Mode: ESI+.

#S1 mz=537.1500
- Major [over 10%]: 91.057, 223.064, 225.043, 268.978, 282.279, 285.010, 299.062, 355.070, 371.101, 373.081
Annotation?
Likely siloxane background ion. Confidence 0.95. Eluted at 6.5 min.

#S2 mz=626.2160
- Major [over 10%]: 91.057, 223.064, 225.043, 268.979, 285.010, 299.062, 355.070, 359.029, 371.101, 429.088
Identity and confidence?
Likely siloxane background ion. Confidence 0.95. Eluted at 6.6 min.

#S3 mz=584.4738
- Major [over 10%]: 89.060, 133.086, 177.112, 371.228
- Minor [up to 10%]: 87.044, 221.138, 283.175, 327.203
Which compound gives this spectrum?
[M+NH4]+ of C30H62O9; a weak lead is CCCCCCCCCCCCCCOCCOCCOCCOCCOCCOCCOCCOCCO or something close to it. Class: Organooxygen compounds. Confidence 0.60. Eluted at 6.6 min.
Candidates for C30H62O9 [M+NH4]+, with the chance of each: CCCCCCCCCCCCCCOCCOCCOCCOCCOCCOCCOCCOCCO: 0.60; something else: 0.40
Peaks: m/z 87.044 C4H7O2+; m/z 89.060 C4H9O2+; m/z 133.086 C6H13O3+; m/z 177.112 C8H17O4+; m/z 283.175 C12H27O7+; m/z 371.228 C16H35O9+

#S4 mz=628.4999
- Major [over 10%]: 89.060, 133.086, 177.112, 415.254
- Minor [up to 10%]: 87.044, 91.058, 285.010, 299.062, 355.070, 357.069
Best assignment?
[M+NH4]+ of C32H66O10; a weak lead is CCCCCCCCCCCCCCOCCOCCOCCOCCOCCOCCOCCOCCOCCO or something close to it. Class: Organooxygen compounds. Confidence 0.63. Eluted at 6.6 min.
Candidates for C32H66O10 [M+NH4]+, with the chance of each: CCCCCCCCCCCCCCOCCOCCOCCOCCOCCOCCOCCOCCOCCO: 0.63; something else: 0.37
Peaks: m/z 87.044 C4H7O2+; m/z 89.060 C4H9O2+; m/z 133.086 C6H13O3+; m/z 177.112 C8H17O4+; m/z 415.254 C18H39O10+

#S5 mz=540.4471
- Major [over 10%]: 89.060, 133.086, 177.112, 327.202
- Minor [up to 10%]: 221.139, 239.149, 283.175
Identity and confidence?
[M+NH4]+ of C28H58O8; a weak lead is CCCCCCCCCCCCCCOCCOCCOCCOCCOCCOCCOCCO or something close to it. Class: Organooxygen compounds. Confidence 0.61. Eluted at 6.6 min.
Candidates for C28H58O8 [M+NH4]+, with the chance of each: CCCCCCCCCCCCCCOCCOCCOCCOCCOCCOCCOCCO: 0.61; something else: 0.39
Peaks: m/z 239.149 C10H23O6+; m/z 283.175 C12H27O7+; m/z 327.202 C14H31O8+

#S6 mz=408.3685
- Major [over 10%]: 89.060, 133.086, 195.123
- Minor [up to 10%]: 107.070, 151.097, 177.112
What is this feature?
[M+NH4]+ of C22H46O5; a weak lead is 2-[2-[2-(2-tetradecoxyethoxy)ethoxy]ethoxy]ethanol, CCCCCCCCCCCCCCOCCOCCOCCOCCO or something close to it. Class: Organooxygen compounds. Confidence 0.64. Eluted at 6.6 min.
Candidates for C22H46O5 [M+NH4]+, with the chance of each: 2-[2-[2-(2-tetradecoxyethoxy)ethoxy]ethoxy]ethanol, CCCCCCCCCCCCCCOCCOCCOCCOCCO: 0.64; something else: 0.36
Peaks: m/z 107.070 C4H11O3+; m/z 151.097 C6H15O4+; m/z 195.123 C8H19O5+

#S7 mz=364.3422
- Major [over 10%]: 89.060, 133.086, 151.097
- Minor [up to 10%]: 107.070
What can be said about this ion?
[M+NH4]+ of C20H42O4; a weak lead is 2-[2-(2-tetradecoxyethoxy)ethoxy]ethanol, CCCCCCCCCCCCCCOCCOCCOCCO or something close to it. Class: Organooxygen compounds. Confidence 0.70. Eluted at 6.7 min.
Candidates for C20H42O4 [M+NH4]+, with the chance of each: 2-[2-(2-tetradecoxyethoxy)ethoxy]ethanol, CCCCCCCCCCCCCCOCCOCCOCCO: 0.70; something else: 0.30
Peaks: m/z 151.097 C6H15O4+

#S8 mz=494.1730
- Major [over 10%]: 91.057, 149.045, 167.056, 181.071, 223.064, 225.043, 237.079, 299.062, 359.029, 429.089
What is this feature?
Likely siloxane background ion. Confidence 0.95. Eluted at 6.7 min.

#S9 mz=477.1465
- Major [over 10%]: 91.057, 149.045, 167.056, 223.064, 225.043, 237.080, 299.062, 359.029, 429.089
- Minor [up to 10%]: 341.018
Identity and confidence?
Likely siloxane background ion. Confidence 0.95. Eluted at 6.7 min.

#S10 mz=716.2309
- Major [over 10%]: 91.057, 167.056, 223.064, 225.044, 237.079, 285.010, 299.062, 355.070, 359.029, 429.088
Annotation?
Likely siloxane background ion. Confidence 0.95. Eluted at 6.7 min.

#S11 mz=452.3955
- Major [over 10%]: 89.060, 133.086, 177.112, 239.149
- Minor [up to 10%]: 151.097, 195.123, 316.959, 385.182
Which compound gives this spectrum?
[M+NH4]+ of C24H50O6; probably CCCCCCCCCCCCCCOCCOCCOCCOCCOCCO or a near isomer. Class: Organooxygen compounds. Confidence 0.74. Eluted at 6.7 min.
Candidates for C24H50O6 [M+NH4]+, with the chance of each: CCCCCCCCCCCCCCOCCOCCOCCOCCOCCO: 0.74; something else: 0.26
Peaks: m/z 151.097 C6H15O4+; m/z 239.149 C10H23O6+

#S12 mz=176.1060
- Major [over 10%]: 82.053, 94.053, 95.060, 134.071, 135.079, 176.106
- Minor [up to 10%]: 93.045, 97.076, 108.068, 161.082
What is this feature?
Fragments with one fitting formula: 134.071 C7H8N3+. Eluted at 6.7 min.

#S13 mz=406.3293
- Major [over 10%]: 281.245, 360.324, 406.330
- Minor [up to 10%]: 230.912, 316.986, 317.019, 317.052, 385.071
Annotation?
Likely formula C23H45NO3 ([M+Na]+, ion C23H45NNaO3+). Confidence 0.70. Eluted at 6.8 min.
Candidates for C23H45NO3 [M+Na]+, with the chance of each: Serinolamide A, CCCCCCCCCCCCCC=CCCC(=O)N(C)C(CO)COC: 0.25; 11-(dodecanoylamino)undecanoic acid, CCCCCCCCCCCC(=O)NCCCCCCCCCCC(=O)O: 0.05; something else: 0.70
Peaks: m/z 281.245 C16H34NaO2+; m/z 360.324 C22H43NNaO+ (loss of CH2O2); m/z 406.330 C23H45NNaO3+ precursor

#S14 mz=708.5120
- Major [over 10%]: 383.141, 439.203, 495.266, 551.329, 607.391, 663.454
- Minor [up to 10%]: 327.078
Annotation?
Losses from the precursor: C2H7N to 663.454. Formula candidates: C44H71NO4P+, score 0.12. Eluted at 6.8 min.

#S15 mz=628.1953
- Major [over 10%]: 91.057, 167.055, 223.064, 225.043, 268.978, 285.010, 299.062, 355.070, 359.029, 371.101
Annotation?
Likely siloxane background ion. Confidence 0.95. Eluted at 6.8 min.

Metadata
Mass spectrometer: Q Exactive
Study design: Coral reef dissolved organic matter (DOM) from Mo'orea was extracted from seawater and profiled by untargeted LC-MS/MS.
Run type: blank
Method: Q Exactive LC-MS/MS, PPL extract
Study: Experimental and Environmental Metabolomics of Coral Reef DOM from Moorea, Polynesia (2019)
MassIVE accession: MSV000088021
